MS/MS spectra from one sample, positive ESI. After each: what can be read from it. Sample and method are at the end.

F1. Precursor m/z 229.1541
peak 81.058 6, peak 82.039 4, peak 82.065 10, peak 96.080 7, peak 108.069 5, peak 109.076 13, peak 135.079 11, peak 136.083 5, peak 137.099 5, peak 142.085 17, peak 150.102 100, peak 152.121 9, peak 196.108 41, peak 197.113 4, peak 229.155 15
Tentative composition C11H21N2O3+. This scan alone may not settle the call. Retention time: 2.2 min.

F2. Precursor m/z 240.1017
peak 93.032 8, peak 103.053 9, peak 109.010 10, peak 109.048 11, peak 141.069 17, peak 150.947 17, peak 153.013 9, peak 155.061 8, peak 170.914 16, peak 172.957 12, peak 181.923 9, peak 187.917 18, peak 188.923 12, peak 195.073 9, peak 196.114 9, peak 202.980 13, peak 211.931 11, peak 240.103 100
Tentative composition C15H14NO2+. This scan alone may not settle the call. Much of the strong signal is not assigned to this ion. Retention time: 1.2 min.

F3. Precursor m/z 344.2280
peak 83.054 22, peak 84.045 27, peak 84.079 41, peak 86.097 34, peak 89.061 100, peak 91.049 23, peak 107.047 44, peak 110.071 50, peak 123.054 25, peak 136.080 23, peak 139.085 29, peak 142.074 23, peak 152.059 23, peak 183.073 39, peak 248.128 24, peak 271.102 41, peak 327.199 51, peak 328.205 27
Tentative composition C14H34NO8+. This scan alone may not settle the call. Much of the strong signal is not assigned to this ion. Retention time: 2.3 min.

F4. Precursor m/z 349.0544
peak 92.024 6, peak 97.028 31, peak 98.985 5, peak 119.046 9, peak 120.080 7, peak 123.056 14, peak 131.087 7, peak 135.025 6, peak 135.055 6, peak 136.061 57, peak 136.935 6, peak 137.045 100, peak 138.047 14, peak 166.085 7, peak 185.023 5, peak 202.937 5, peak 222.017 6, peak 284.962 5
[M+H]+ of C10H13N4O8P; best candidate, uncertain: Inosine-5'-monophosphate, O=c1nc[nH]c2c1ncn2C1OC(COP(=O)(O)O)C(O)C1O. Class: Purine nucleotides. Retention time: 1.2 min.
Candidates for C10H13N4O8P [M+H]+, with the chance of each: Inosine-5'-monophosphate, O=c1nc[nH]c2c1ncn2C1OC(COP(=O)(O)O)C(O)C1O 0.63; not listed 0.37

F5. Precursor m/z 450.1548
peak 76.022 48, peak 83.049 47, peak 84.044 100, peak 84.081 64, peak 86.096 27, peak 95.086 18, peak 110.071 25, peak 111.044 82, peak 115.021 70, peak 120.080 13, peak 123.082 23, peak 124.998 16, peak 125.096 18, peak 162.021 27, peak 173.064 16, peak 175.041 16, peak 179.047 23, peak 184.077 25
Likely formula C17H27N3O9S ([M+H]+, ion C17H28N3O9S+). Class: Carboxylic acids and derivatives. Retention time: 2.3 min.

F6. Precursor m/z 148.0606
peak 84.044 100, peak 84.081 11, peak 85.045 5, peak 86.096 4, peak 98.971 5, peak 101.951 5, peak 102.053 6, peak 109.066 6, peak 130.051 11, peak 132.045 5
Mass differences fit H2O to 130.051, CH2O2 + H2O to 84.044. Likely glutamic acid, NC(CCC(=O)O)C(=O)O (C5H9NO4, [M+H]+). Class: Carboxylic acids and derivatives. This scan alone may not settle the call. Retention time: 0.9 min.
Candidates for C5H9NO4 [M+H]+, with the chance of each: glutamic acid, NC(CCC(=O)O)C(=O)O 0.87; not listed 0.13

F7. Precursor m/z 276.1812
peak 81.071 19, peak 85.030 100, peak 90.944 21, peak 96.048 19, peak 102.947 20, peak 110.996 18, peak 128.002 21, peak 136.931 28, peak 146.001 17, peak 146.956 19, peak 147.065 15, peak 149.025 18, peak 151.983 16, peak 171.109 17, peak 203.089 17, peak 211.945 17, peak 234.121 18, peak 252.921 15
Tentative composition C13H26NO5+. This scan alone may not settle the call. Much of the strong signal is not assigned to this ion. Retention time: 1.7 min.

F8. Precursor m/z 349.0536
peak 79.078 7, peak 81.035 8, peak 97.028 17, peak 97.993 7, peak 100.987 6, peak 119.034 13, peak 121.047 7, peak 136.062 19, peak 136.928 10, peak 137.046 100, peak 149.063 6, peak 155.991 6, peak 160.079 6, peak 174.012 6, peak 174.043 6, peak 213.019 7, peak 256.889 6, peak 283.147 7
Likely Inosine-5'-monophosphate, O=c1nc[nH]c2c1ncn2C1OC(COP(=O)(O)O)C(O)C1O or a close isomer (C10H13N4O8P, [M+H]+). Retention time: 1.7 min.
Candidates for C10H13N4O8P [M+H]+, with the chance of each: Inosine-5'-monophosphate, O=c1nc[nH]c2c1ncn2C1OC(COP(=O)(O)O)C(O)C1O 0.48; inosine 3'-monophosphate, O=P(O)(O)OC1C(CO)OC(n2cnc3c(O)ncnc32)C1O 0.07; Inosine 2'-phosphate, O=c1nc[nH]c2c1ncn2C1OC(CO)C(O)C1OP(=O)(O)O 0.05; not listed 0.40

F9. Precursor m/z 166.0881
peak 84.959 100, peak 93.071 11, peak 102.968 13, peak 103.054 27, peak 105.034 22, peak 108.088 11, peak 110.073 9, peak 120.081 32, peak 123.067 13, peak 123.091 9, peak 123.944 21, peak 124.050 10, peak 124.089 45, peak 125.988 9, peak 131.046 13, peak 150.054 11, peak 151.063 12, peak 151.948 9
Low-mass fragments fit 120.081 C8H10N+. Often a marker: 120.081 (phenylalanine immonium); isomers are possible. No formula scored well. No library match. Retention time: 1.8 min.

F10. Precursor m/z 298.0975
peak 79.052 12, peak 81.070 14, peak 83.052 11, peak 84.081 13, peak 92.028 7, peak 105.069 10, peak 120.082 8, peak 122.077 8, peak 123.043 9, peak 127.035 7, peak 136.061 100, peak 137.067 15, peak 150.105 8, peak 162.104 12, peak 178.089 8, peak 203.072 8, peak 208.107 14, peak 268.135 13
Tentatively 5'-methylthioadenosine, CSCC1OC(n2cnc3c(N)ncnc32)C(O)C1O or a related isomer (C11H15N5O3S, [M+H]+). This scan alone may not settle the call. Retention time: 2.3 min.
Candidates for C11H15N5O3S [M+H]+, with the chance of each: 5'-methylthioadenosine, CSCC1OC(n2cnc3c(N)ncnc32)C(O)C1O 0.35; not listed 0.65

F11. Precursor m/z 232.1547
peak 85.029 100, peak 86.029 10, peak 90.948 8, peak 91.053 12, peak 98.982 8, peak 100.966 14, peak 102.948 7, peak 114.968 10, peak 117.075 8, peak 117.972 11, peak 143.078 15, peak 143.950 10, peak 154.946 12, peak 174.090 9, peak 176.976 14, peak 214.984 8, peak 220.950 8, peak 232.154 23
Peaks explained: 91.053 C7H7+, 85.029 C4H5O2+. Tentative composition C11H22NO4+. Retention time: 1.2 min.

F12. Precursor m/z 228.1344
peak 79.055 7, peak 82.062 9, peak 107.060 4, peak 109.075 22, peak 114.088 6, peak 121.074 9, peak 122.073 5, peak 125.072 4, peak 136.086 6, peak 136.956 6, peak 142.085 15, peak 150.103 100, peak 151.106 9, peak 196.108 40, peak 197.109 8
Mass differences fit CH4O to 196.108. Tentative composition C10H18N3O3+. This scan alone may not settle the call. Retention time: 2.2 min.

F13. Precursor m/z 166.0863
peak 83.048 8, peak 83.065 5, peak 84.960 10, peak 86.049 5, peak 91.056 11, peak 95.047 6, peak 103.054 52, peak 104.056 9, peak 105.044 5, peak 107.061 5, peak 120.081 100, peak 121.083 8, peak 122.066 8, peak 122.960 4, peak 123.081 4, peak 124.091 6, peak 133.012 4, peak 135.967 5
Mass differences fit CH2O2 to 120.081. Likely Phenylalanine, NC(Cc1ccccc1)C(=O)O (C9H11NO2, [M+H]+). This scan alone may not settle the call. Retention time: 1.2 min.
Candidates for C9H11NO2 [M+H]+, with the chance of each: Phenylalanine, NC(Cc1ccccc1)C(=O)O 0.81; not listed 0.19

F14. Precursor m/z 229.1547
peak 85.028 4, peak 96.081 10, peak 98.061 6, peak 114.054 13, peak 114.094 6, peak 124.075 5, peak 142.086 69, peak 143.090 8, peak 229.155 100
Peaks explained: 142.086 C7H12NO2+, 114.054 C5H8NO2+, 96.081 C6H10N+. [M]+ of C11H21N2O3; best candidate, uncertain: Tmap, CC(C(=O)N1CCCC1C(=O)[O-])[N+](C)(C)C. Retention time: 0.9 min.
Candidates, with the chance of each: Tmap, CC(C(=O)N1CCCC1C(=O)[O-])[N+](C)(C)C as [M]+ 0.65; C[N+](C)(C)CCC(=O)N1CCCC1C(=O)O as [M]+ (in silico) 0.03; not listed 0.32

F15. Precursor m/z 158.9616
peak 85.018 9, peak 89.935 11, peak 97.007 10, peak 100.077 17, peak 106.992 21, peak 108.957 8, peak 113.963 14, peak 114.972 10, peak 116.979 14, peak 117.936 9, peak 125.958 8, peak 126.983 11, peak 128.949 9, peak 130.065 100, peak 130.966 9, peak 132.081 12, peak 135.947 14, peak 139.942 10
Reads as inorganic or metal-containing ion. This scan alone may not settle the call. Retention time: 1.7 min.

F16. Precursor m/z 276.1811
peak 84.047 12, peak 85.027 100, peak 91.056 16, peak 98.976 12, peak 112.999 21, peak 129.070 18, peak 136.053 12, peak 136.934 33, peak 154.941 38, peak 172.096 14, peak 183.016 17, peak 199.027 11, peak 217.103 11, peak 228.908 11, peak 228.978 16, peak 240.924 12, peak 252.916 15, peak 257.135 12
Tentative composition C13H26NO5+. This scan alone may not settle the call. Much of the strong signal is not assigned to this ion. Retention time: 1.1 min.

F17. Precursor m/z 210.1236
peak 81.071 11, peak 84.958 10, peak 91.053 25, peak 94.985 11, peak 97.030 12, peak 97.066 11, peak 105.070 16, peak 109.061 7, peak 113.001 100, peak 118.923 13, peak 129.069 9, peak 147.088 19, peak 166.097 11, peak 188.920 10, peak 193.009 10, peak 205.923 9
Low-mass fragments fit 105.070 C8H9+, 97.066 C6H9O+, 81.071 C6H9+. No formula scored well. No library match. Retention time: 1.0 min.

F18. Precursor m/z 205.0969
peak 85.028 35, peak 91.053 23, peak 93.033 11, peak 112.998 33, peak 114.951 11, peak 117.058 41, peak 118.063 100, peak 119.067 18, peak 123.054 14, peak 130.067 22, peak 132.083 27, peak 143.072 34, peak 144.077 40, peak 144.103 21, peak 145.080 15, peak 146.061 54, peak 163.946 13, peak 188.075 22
Fragment formulas: 146.061 C9H8NO+, 93.033 C6H5O+, 85.028 C4H5O2+. The ion is C11H13N2O2+. Much of the strong signal is not assigned to this ion. Retention time: 1.0 min.

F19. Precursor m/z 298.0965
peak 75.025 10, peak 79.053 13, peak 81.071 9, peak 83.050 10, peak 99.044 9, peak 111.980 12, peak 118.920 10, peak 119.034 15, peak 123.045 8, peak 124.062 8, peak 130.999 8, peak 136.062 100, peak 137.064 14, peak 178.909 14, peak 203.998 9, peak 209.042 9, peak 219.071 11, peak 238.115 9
Fragment formulas: 219.071 C10H11N4S+, 136.062 C5H6N5+, 99.044 C5H7O2+, 83.050 C5H7O+, 81.071 C6H9+, 79.053 C6H7+. Tentatively 5'-methylthioadenosine, CSCC1OC(n2cnc3c(N)ncnc32)C(O)C1O or a related isomer (C11H15N5O3S, [M+H]+). Class: 5'-deoxyribonucleosides. Retention time: 1.6 min.
Candidates for C11H15N5O3S [M+H]+, with the chance of each: 5'-methylthioadenosine, CSCC1OC(n2cnc3c(N)ncnc32)C(O)C1O 0.26; CSC1C(O)C(CO)OC1n1cnc2c(N)ncnc21 0.08; not listed 0.66

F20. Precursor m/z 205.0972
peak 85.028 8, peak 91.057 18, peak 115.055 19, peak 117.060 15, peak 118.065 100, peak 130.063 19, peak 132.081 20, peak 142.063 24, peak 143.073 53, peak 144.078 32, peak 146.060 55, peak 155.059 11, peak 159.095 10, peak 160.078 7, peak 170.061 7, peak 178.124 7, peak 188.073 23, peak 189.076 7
Likely Tryptophan, NC(Cc1c[nH]c2ccccc12)C(=O)O (C11H12N2O2, [M+H]+). Class: Indoles and derivatives. This scan alone may not settle the call. Retention time: 1.6 min.
Candidates for C11H12N2O2 [M+H]+, with the chance of each: Tryptophan, NC(Cc1c[nH]c2ccccc12)C(=O)O 0.79; not listed 0.21

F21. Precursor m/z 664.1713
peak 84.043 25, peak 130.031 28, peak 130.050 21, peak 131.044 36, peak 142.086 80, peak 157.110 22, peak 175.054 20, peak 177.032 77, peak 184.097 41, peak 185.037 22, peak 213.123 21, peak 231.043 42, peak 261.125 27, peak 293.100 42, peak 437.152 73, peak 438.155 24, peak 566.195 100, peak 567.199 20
Mass differences fit H3PO4 to 566.195. Low-mass fragments fit 130.050 C5H8NO3+. No formula scored well. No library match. Retention time: 2.2 min.

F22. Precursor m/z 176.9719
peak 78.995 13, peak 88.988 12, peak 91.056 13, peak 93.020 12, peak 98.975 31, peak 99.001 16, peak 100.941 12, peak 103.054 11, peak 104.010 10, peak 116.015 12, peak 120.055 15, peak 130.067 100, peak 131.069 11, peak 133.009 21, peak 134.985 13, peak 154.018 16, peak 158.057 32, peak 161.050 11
Mass differences fit H3PO4 to 78.995. No formula scored well. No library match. Retention time: 2.1 min.

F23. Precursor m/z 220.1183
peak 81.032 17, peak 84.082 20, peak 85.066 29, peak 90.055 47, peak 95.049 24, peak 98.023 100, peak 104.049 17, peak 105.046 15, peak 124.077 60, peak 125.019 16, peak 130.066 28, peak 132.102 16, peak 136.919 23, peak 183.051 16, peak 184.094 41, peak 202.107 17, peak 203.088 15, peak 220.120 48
Mass differences fit H2O to 202.107. [M+H]+ of C9H17NO5; best candidate, uncertain: pantothenic acid, CC(C)(CO)C(O)C(=O)NCCC(=O)O. Retention time: 1.5 min.

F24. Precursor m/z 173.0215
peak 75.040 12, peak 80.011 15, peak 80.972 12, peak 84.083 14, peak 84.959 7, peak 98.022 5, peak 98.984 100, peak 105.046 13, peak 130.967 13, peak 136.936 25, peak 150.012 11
Likely formula C3H9O6P ([M+H]+, ion C3H10O6P+). Retention time: 0.9 min.

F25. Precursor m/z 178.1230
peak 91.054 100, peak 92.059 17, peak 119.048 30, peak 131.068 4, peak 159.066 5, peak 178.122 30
The ion is C11H16NO+. This scan alone may not settle the call. Retention time: 2.2 min.

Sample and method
Species: Mus musculus
Acquired on: maXis
Preparation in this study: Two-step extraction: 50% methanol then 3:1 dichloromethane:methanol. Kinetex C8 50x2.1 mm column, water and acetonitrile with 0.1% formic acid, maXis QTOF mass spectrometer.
Health: uninfected control
Material: heart tissue
Study: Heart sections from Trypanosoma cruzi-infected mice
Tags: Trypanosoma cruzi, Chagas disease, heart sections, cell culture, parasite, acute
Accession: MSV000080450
